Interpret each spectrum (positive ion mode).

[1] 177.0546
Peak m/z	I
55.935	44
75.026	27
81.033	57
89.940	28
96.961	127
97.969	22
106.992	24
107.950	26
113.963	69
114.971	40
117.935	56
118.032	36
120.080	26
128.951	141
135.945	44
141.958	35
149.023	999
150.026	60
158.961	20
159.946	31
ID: Likely Monoethyl phthalate, CCOC(=O)c1ccccc1C(=O)O or a close isomer (C10H10O4, [M+H-H2O]+). (p = 0.78). RT 2.6 min.
Peaks:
- m/z 149.023 C8H5O3+ (loss of C2H4)
- m/z 81.033 C5H5O+ (loss of C5H4O2)
Structure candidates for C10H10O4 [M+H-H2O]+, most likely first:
- 0.26 Monoethyl phthalate, CCOC(=O)c1ccccc1C(=O)O
- 0.74 other

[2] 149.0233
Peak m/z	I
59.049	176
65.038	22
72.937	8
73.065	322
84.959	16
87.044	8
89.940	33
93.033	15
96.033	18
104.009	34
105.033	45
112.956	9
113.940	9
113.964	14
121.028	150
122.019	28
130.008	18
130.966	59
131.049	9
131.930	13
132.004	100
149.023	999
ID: Ion formula probably C8H5O3+. A better scan would help confirm this. RT 2.6 min.

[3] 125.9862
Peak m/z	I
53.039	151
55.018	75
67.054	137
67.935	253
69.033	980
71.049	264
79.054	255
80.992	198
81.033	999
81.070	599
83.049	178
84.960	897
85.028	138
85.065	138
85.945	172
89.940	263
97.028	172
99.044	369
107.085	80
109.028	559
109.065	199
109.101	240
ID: Unknown. RT 2.6 min.

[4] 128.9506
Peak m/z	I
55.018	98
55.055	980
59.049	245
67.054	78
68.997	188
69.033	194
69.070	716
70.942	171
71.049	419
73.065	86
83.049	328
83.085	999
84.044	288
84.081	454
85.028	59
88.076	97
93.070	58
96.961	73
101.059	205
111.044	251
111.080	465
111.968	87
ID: No confident match or formula. RT 2.6 min.

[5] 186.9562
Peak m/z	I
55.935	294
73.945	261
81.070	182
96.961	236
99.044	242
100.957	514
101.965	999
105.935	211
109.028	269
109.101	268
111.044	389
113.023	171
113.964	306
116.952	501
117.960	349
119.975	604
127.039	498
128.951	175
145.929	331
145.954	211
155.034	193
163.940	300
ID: Reads as inorganic or metal-containing ion. (p = 0.80). RT 2.6 min.

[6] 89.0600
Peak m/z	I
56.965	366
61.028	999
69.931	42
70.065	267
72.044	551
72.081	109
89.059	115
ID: Losses from the precursor: C2H4 to 61.028. Small ions: 61.028 C2H5O2+. RT 2.6 min.

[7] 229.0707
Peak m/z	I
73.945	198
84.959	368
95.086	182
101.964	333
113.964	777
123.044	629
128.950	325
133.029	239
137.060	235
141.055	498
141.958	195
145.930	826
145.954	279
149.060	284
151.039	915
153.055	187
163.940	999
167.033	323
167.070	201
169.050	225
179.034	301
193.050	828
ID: Ion formula probably C10H13O6+. RT 2.6 min.

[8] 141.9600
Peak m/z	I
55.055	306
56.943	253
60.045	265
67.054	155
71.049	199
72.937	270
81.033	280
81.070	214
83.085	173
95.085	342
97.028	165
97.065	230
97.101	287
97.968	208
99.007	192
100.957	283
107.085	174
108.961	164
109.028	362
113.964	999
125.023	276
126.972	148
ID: Unassigned. RT 2.6 min.

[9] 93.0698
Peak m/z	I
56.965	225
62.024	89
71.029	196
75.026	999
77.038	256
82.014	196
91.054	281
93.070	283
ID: Composition C7H9+; not identified further. Some main peaks are unassigned, so the spectrum may be mixed. RT 2.7 min.

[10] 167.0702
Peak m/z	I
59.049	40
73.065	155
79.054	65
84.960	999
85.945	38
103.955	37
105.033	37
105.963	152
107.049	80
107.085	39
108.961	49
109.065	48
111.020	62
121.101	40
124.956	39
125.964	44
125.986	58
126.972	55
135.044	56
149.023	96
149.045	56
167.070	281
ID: Likely formula C9H10O3 ([M+H]+, ion C9H11O3+). Some main peaks are unassigned, so the spectrum may be mixed. RT 2.7 min.

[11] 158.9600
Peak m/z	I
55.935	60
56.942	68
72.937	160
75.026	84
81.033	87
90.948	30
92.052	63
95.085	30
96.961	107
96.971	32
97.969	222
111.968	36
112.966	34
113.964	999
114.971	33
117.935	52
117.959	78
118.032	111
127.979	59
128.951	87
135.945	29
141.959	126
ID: Reads as inorganic or metal-containing ion. (p = 0.80). RT 2.7 min.

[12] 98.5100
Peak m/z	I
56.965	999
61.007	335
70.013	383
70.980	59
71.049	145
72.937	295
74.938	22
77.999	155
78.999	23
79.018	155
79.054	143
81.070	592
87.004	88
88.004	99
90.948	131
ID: No annotation. RT 2.7 min.

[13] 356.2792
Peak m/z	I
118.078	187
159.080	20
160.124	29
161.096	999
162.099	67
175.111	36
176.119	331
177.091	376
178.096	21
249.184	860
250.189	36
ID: [M+NH4]+ of C20H34O4; best candidate, uncertain: 1,4-bis(2-tert-butylperoxypropan-2-yl)benzene, CC(C)(C)OOC(C)(C)c1ccc(C(C)(C)OOC(C)(C)C)cc1. (p = 0.57). RT 2.7 min.
Peaks:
- m/z 177.091 C11H13O2+
- m/z 176.119 C12H16O+•
- m/z 161.096 C11H13O+
- m/z 118.078 C9H10+•
Structure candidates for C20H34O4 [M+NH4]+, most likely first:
- 0.57 1,4-bis(2-tert-butylperoxypropan-2-yl)benzene, CC(C)(C)OOC(C)(C)c1ccc(C(C)(C)OOC(C)(C)C)cc1
- 0.43 other

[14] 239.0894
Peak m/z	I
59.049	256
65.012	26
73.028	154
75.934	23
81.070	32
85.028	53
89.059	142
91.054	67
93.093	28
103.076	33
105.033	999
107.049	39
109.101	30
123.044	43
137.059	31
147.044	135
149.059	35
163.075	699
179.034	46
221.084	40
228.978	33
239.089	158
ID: [M+Na]+ of C10H16O5; best candidate, uncertain: Lactone G (AA-DEG), O=C1CCCCC(=O)OCCOCCO1. Another ion of the same compound would help confirm this. (p = 0.58). RT 2.7 min.
Peaks:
- m/z 239.089 C10H16NaO5+ precursor
- m/z 163.075 C10H11O2+ (loss of H5NaO3)
- m/z 147.044 C9H7O2+ (loss of CH9NaO3)
- m/z 123.044 C7H7O2+
- m/z 105.033 C7H5O+
- m/z 91.054 C7H7+
- m/z 89.059 C4H9O2+
- m/z 85.028 C4H5O2+
- m/z 73.028 C3H5O2+
- m/z 59.049 C3H7O+

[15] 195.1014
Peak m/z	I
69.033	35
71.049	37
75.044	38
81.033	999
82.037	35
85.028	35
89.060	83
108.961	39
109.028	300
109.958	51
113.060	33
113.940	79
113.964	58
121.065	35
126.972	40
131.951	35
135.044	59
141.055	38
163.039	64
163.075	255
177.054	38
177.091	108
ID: Likely formula C11H14O3 ([M+H]+, ion C11H15O3+). (p = 0.81). RT 2.7 min.
Peaks:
- m/z 177.091 C11H13O2+ (loss of H2O)
- m/z 163.075 C10H11O2+ (loss of CH4O)
- m/z 135.044 C8H7O2+ (loss of C3H8O)
- m/z 109.028 C6H5O2+ (loss of C5H10O)
- m/z 81.033 C5H5O+

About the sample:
The study covers: Bacteria, Fungi
Instrument: Q Exactive Plus
Material: wood shavings extract
Extract: 50% methanol soak
Method: reverse phase LC-MS/MS, Q Exactive Plus
Title: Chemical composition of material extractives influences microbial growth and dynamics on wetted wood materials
Tags: metabolomics, built environment, wood
